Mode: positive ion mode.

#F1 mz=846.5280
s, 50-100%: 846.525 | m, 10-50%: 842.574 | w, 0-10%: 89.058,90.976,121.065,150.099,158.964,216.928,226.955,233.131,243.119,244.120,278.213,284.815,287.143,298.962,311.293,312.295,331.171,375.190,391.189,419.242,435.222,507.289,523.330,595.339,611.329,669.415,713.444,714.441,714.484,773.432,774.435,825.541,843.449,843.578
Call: Neutral losses: C5H8O4 to 714.484. Small ions: 89.058 C4H9O2+. No confident formula. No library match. Retention time: 14.5 min.

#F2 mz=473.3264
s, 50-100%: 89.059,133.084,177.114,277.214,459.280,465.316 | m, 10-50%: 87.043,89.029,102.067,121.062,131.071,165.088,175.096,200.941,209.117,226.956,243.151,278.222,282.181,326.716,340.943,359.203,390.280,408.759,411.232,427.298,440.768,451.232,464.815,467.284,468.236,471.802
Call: Small ions: 89.059 C4H9O2+, 87.043 C4H7O2+. No confident formula. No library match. Retention time: 14.6 min.

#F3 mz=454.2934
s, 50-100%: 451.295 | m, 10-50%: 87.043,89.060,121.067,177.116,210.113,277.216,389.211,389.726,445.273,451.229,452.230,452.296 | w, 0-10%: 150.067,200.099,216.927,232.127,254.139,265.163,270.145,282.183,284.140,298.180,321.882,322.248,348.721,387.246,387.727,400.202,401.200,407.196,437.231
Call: Small ions: 89.060 C4H9O2+, 87.043 C4H7O2+. No confident formula. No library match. Retention time: 14.6 min.

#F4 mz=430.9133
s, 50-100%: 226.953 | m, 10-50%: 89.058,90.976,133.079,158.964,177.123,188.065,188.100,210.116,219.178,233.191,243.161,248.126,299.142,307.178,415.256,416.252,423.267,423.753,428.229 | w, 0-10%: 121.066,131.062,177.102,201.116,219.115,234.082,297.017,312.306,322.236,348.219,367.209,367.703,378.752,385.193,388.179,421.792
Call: Reads as inorganic or metal-containing ion. This scan alone may not settle the call. Retention time: 14.6 min.

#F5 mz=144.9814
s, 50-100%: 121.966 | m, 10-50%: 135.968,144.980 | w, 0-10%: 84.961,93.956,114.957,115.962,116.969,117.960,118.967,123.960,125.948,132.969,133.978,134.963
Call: Reads as inorganic or metal-containing ion. This scan alone may not settle the call. Retention time: 14.7 min.

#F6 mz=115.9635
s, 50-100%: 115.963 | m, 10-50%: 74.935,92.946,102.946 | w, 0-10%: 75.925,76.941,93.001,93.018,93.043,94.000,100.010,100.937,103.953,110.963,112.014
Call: Reads as inorganic or metal-containing ion. This scan alone may not settle the call. Retention time: 14.7 min.

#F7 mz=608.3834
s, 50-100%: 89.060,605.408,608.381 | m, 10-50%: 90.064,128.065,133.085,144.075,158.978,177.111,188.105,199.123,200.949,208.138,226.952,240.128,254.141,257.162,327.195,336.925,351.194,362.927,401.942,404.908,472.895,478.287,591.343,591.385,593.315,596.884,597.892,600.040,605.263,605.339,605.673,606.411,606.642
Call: Best ion formula, uncertain: C26H58NO14+. Retention time: 14.6 min.

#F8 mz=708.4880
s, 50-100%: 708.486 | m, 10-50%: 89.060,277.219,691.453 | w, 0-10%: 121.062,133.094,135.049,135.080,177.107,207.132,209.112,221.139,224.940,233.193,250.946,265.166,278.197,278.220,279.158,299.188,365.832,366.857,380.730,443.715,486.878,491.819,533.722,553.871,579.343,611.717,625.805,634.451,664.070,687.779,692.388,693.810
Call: The ion is C36H70NO12+. This scan alone may not settle the call. Retention time: 14.7 min.

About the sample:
Organism: Citrus sinensis
MS platform: maXis 4G
Run details: material: leaf; extract: ethanol (100%)
Title: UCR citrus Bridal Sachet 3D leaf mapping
